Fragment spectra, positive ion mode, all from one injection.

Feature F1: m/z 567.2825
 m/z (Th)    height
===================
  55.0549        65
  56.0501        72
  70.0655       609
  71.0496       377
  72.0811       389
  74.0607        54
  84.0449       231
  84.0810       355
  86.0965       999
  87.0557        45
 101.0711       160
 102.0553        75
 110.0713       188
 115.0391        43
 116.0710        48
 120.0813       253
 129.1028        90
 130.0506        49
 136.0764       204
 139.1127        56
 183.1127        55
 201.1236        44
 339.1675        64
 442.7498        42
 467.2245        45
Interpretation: Fragments with one fitting formula: 136.0764 C8H10NO+, 129.1028 C6H13N2O+, 120.0813 C8H10N+, 102.0553 C4H8NO2+, 101.0711 C4H9N2O+, 86.0965 C5H12N+, 84.0810 C5H10N+, 84.0449 C4H6NO+, 74.0607 C3H8NO+, 72.0811 C4H10N+, 71.0496 C4H7O+, 70.0655 C4H8N+, 56.0501 C3H6N+, 55.0549 C4H7+. Commonly read as 136.0764 (tyrosine immonium), 120.0813 (phenylalanine immonium), 86.0965 (leucine or isoleucine immonium), though other structures fit. Eluted at 2.3 min.

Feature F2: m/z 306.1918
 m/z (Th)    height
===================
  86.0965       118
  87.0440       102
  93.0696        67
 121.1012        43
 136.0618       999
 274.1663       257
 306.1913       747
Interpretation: Best ion formula, uncertain: C15H24N5O2+. Eluted at 2.3 min.
Annotated peaks: 86.0965 C5H12N+; 87.0440 C4H7O2+; 93.0696 C7H9+; 121.1012 C9H13+; 136.0618 C5H6N5+; 274.1663 C14H20N5O+ (CH4O lost); 306.1913 C15H24N5O2+ precursor

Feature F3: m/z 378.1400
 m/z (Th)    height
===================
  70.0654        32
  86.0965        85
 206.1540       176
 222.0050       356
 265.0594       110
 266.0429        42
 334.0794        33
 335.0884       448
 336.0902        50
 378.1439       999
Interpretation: Fragments with one fitting formula: 86.0965 C5H12N+, 70.0654 C4H8N+. Commonly read as 86.0965 (leucine or isoleucine immonium), though other structures fit. Eluted at 2.4 min.

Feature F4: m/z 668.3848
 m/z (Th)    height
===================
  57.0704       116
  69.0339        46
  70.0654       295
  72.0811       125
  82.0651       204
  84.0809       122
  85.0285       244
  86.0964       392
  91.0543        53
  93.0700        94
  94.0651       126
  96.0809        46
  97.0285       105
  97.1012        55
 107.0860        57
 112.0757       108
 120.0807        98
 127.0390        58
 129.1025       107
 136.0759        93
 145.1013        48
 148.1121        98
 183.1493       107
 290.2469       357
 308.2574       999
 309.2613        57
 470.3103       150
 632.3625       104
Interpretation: Ion C31H58NO14+, likely [M+H]+ of C31H57NO14; structure open. Eluted at 2.6 min.
Annotated peaks: 57.0704 C4H9+; 69.0339 C4H5O+; 70.0654 C4H8N+; 72.0811 C4H10N+; 82.0651 C5H8N+; 84.0809 C5H10N+; 85.0285 C4H5O2+; 86.0964 C5H12N+; 91.0543 C7H7+; 93.0700 C7H9+; 94.0651 C6H8N+; 96.0809 C6H10N+; 97.0285 C5H5O2+; 97.1012 C7H13+; 107.0860 C8H11+; 112.0757 C6H10NO+; 120.0807 C8H10N+; 127.0390 C6H7O3+; 136.0759 C8H10NO+; 145.1013 C11H13+; 148.1121 C10H14N+; 290.2469 C19H32NO+; 308.2574 C19H34NO2+; 470.3103 C25H44NO7+; 632.3625 C31H54NO12+ (2 H2O lost)

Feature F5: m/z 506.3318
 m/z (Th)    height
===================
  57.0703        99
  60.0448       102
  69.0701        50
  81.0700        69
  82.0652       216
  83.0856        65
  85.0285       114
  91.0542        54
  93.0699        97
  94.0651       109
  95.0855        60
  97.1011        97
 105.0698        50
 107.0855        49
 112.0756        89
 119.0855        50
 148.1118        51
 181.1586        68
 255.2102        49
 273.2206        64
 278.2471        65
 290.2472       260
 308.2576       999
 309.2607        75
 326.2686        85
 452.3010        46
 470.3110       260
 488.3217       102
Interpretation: Ion C25H48NO9+, likely [M+H]+ of C25H47NO9; structure open. Eluted at 2.6 min.
Annotated peaks: 57.0703 C4H9+; 60.0448 C2H6NO+; 69.0701 C5H9+; 81.0700 C6H9+; 82.0652 C5H8N+; 83.0856 C6H11+; 85.0285 C4H5O2+; 91.0542 C7H7+; 93.0699 C7H9+; 94.0651 C6H8N+; 95.0855 C7H11+; 97.1011 C7H13+; 105.0698 C8H9+; 107.0855 C8H11+; 112.0756 C6H10NO+; 119.0855 C9H11+; 148.1118 C10H14N+; 181.1586 C12H21O+; 255.2102 C19H27+; 273.2206 C19H29O+; 278.2471 C18H32NO+; 308.2576 C19H34NO2+; 326.2686 C19H36NO3+; 452.3010 C25H42NO6+ (3 H2O lost); 470.3110 C25H44NO7+ (2 H2O lost); 488.3217 C25H46NO8+ (H2O lost)

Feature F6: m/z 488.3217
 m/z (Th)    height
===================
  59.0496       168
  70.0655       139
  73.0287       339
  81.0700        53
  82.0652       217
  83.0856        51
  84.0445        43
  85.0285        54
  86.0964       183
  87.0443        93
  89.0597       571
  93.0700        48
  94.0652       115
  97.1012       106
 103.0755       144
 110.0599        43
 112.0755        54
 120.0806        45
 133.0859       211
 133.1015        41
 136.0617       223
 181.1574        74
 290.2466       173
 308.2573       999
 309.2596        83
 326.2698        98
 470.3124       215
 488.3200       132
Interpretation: Best ion formula, uncertain: C25H46NO8+. Eluted at 2.6 min.
Annotated peaks: 59.0496 C3H7O+; 70.0655 C4H8N+; 73.0287 C3H5O2+; 81.0700 C6H9+; 82.0652 C5H8N+; 83.0856 C6H11+; 84.0445 C4H6NO+; 85.0285 C4H5O2+; 86.0964 C5H12N+; 87.0443 C4H7O2+; 89.0597 C4H9O2+; 93.0700 C7H9+; 94.0652 C6H8N+; 97.1012 C7H13+; 103.0755 C5H11O2+; 110.0599 C6H8NO+; 112.0755 C6H10NO+; 120.0806 C8H10N+; 133.0859 C6H13O3+; 133.1015 C10H13+; 290.2466 C19H32NO+; 308.2573 C19H34NO2+; 326.2698 C19H36NO3+; 470.3124 C25H44NO7+ (H2O lost); 488.3200 C25H46NO8+ precursor

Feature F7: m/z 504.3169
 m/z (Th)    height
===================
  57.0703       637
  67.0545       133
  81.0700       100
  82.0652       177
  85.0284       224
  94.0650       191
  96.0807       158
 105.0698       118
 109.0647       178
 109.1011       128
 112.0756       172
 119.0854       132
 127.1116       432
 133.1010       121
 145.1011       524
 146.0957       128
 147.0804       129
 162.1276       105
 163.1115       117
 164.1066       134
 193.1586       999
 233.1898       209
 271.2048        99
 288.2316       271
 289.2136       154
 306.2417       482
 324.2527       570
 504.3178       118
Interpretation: Ion C25H46NO9+, likely [M+H]+ of C25H45NO9; structure open. Eluted at 2.7 min.
Annotated peaks: 57.0703 C4H9+; 67.0545 C5H7+; 81.0700 C6H9+; 82.0652 C5H8N+; 85.0284 C4H5O2+; 94.0650 C6H8N+; 96.0807 C6H10N+; 105.0698 C8H9+; 109.0647 C7H9O+; 109.1011 C8H13+; 112.0756 C6H10NO+; 119.0854 C9H11+; 127.1116 C8H15O+; 133.1010 C10H13+; 145.1011 C11H13+; 146.0957 C10H12N+; 147.0804 C10H11O+; 162.1276 C11H16N+; 163.1115 C11H15O+; 164.1066 C10H14NO+; 193.1586 C13H21O+; 233.1898 C16H25O+; 271.2048 C19H27O+; 306.2417 C19H32NO2+; 324.2527 C19H34NO3+; 504.3178 C25H46NO9+ precursor

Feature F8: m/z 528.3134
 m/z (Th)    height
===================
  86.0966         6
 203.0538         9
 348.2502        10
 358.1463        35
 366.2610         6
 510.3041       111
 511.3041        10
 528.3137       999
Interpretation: Best ion formula, uncertain: C25H47NNaO9+. Eluted at 2.8 min.
Annotated peaks: 86.0966 C5H12N+; 203.0538 C8H11O6+; 348.2502 C19H35NNaO3+; 358.1463 C14H25NNaO8+; 366.2610 C19H37NNaO4+; 510.3041 C25H45NNaO8+ (H2O lost); 528.3137 C25H47NNaO9+ precursor

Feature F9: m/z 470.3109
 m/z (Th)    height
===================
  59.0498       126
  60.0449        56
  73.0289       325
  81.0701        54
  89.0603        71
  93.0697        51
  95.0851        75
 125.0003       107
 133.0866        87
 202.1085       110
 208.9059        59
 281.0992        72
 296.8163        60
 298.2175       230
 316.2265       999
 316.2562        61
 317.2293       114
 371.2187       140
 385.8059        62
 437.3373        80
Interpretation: Fragments with one fitting formula: 133.0866 C6H13O3+, 95.0851 C7H11+, 93.0697 C7H9+, 89.0603 C4H9O2+, 81.0701 C6H9+, 73.0289 C3H5O2+, 60.0449 C2H6NO+, 59.0498 C3H7O+. Eluted at 3.0 min.

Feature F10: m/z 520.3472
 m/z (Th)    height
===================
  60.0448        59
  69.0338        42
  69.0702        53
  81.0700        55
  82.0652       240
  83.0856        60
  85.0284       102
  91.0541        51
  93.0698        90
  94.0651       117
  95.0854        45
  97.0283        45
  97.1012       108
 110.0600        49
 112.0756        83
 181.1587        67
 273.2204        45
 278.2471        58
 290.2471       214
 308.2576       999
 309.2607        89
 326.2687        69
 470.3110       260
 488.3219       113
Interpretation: Ion C26H50NO9+, likely [M+H]+ of C26H49NO9; structure open. Eluted at 3.1 min.
Annotated peaks: 60.0448 C2H6NO+; 69.0338 C4H5O+; 69.0702 C5H9+; 81.0700 C6H9+; 82.0652 C5H8N+; 83.0856 C6H11+; 85.0284 C4H5O2+; 91.0541 C7H7+; 93.0698 C7H9+; 94.0651 C6H8N+; 95.0854 C7H11+; 97.0283 C5H5O2+; 97.1012 C7H13+; 110.0600 C6H8NO+; 112.0756 C6H10NO+; 181.1587 C12H21O+; 273.2204 C19H29O+; 278.2471 C18H32NO+; 308.2576 C19H34NO2+; 326.2687 C19H36NO3+; 470.3110 C25H44NO7+ (CH6O2 lost); 488.3219 C25H46NO8+ (CH4O lost)

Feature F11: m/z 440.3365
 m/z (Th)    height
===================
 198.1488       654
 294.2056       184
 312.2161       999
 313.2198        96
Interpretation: The ion is C25H46NO5+. A better scan would help confirm this. Eluted at 3.7 min.
Annotated peaks: 198.1488 C11H20NO2+; 294.2056 C17H28NO3+; 312.2161 C17H30NO4+

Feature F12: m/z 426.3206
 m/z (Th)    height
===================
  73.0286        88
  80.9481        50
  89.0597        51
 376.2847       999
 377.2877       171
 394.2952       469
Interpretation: Ion C24H44NO5+, likely [M+H]+ of C24H43NO5; structure open. Eluted at 3.9 min.
Annotated peaks: 73.0286 C3H5O2+; 376.2847 C23H38NO3+ (CH6O2 lost); 394.2952 C23H40NO4+ (CH4O lost)

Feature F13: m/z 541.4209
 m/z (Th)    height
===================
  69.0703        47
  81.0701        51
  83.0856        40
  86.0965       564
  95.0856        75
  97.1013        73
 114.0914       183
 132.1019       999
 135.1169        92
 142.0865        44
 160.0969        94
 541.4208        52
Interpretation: Best ion formula, uncertain: C30H57N2O6+. Class: Carboxylic acids and derivatives. Eluted at 4.1 min.
Annotated peaks: 69.0703 C5H9+; 81.0701 C6H9+; 83.0856 C6H11+; 86.0965 C5H12N+; 95.0856 C7H11+; 97.1013 C7H13+; 114.0914 C6H12NO+; 132.1019 C6H14NO2+; 135.1169 C10H15+; 142.0865 C7H12NO2+; 160.0969 C7H14NO3+; 541.4208 C30H57N2O6+ precursor

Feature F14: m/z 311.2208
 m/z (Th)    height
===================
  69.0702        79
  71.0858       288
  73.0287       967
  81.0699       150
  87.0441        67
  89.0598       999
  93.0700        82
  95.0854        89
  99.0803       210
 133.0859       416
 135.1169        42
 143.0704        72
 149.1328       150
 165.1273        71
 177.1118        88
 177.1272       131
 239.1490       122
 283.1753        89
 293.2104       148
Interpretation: Best ion formula, uncertain: C18H31O4+. A better scan would help confirm this. Eluted at 4.1 min.
Annotated peaks: 69.0702 C5H9+; 71.0858 C5H11+; 73.0287 C3H5O2+; 81.0699 C6H9+; 87.0441 C4H7O2+; 93.0700 C7H9+; 95.0854 C7H11+; 99.0803 C6H11O+; 135.1169 C10H15+; 143.0704 C7H11O3+; 149.1328 C11H17+; 165.1273 C11H17O+; 177.1272 C12H17O+; 293.2104 C18H29O3+ (H2O lost)

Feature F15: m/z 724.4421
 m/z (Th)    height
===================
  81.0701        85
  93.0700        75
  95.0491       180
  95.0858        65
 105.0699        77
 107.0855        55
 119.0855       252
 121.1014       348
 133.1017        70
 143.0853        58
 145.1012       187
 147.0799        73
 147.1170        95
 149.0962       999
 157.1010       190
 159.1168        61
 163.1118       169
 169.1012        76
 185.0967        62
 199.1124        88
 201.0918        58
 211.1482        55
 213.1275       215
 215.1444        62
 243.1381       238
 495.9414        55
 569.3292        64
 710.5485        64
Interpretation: Formula candidates: C42H62NO9+ (score 0.17, explains 93%). Fragments with one fitting formula: 169.1012 C13H13+, 159.1168 C12H15+, 157.1010 C12H13+, 149.0962 C10H13O+, 147.1170 C11H15+, 145.1012 C11H13+, 143.0853 C11H11+, 133.1017 C10H13+, 121.1014 C9H13+, 119.0855 C9H11+, 107.0855 C8H11+, 105.0699 C8H9+, 95.0858 C7H11+, 93.0700 C7H9+, 81.0701 C6H9+. Eluted at 4.2 min.

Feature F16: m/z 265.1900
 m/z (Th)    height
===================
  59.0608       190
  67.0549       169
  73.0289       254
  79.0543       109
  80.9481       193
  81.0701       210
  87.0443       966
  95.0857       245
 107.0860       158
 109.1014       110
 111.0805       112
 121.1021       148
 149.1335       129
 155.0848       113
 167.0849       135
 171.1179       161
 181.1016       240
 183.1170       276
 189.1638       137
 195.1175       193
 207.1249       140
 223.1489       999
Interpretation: Fragments with one fitting formula: 121.1021 C9H13+, 109.1014 C8H13+, 107.0860 C8H11+, 95.0857 C7H11+, 87.0443 C4H7O2+, 81.0701 C6H9+, 79.0543 C6H7+, 73.0289 C3H5O2+, 67.0549 C5H7+, 59.0608 C2H7N2+. Eluted at 4.3 min.

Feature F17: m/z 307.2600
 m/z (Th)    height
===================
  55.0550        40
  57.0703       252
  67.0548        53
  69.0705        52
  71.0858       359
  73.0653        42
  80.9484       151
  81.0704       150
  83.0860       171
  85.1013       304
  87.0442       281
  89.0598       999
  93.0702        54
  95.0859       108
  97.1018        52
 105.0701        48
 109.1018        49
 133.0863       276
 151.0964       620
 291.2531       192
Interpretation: Best ion formula, uncertain: C18H36NaO2+. This ion alone may not settle the call. Eluted at 4.4 min.
Annotated peaks: 55.0550 C4H7+; 57.0703 C4H9+; 67.0548 C5H7+; 69.0705 C5H9+; 71.0858 C5H11+; 73.0653 C4H9O+; 81.0704 C6H9+; 83.0860 C6H11+; 85.1013 C6H13+; 87.0442 C4H7O2+; 93.0702 C7H9+; 95.0859 C7H11+; 97.1018 C7H13+; 109.1018 C8H13+

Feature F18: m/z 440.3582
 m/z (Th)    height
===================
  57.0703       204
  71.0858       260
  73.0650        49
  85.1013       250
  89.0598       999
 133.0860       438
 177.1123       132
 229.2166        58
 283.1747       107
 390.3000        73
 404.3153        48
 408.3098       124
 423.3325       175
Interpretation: [M+NH4]+ of C22H46O7; a weak lead is CCCCCCCCCCOCCOCCOCCOCCOCCOCCO or something close to it. Class: Organooxygen compounds. Eluted at 4.4 min.
Annotated peaks: 57.0703 C4H9+; 71.0858 C5H11+; 73.0650 C4H9O+; 85.1013 C6H13+; 89.0598 C4H9O2+; 133.0860 C6H13O3+; 177.1123 C8H17O4+; 229.2166 C14H29O2+; 283.1747 C12H27O7+; 423.3325 C22H47O7+ (NH3 lost)
Candidates for C22H46O7 [M+NH4]+, with the chance of each: CCCCCCCCCCOCCOCCOCCOCCOCCOCCO, p=0.64; CC(C)CCCCCCCOCCOCCOCCOCCOCCOCCO, p=0.06; something else, p=0.30

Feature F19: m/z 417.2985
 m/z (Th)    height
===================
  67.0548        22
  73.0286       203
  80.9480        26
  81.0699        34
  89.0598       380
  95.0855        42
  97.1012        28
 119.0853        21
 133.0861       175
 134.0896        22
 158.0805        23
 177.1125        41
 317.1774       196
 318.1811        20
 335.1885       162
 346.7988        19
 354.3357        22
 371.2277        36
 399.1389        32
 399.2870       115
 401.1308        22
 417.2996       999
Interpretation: Ion C24H42NaO4+, likely [M+Na]+ of C24H42O4; structure open. A better scan would help confirm this. Eluted at 4.6 min.
Annotated peaks: 67.0548 C5H7+; 73.0286 C3H5O2+; 81.0699 C6H9+; 95.0855 C7H11+; 97.1012 C7H13+; 119.0853 C9H11+; 399.2870 C24H40NaO3+ (H2O lost); 417.2996 C24H42NaO4+ precursor

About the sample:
Source given for the study: environmental samples
MS platform: Q Exactive
Study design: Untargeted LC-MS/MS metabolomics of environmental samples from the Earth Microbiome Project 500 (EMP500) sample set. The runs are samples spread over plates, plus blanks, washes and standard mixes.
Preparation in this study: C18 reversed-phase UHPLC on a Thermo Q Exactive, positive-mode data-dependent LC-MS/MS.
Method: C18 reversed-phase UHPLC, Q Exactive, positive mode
Data set: EMP 500 Metabolomics
MassIVE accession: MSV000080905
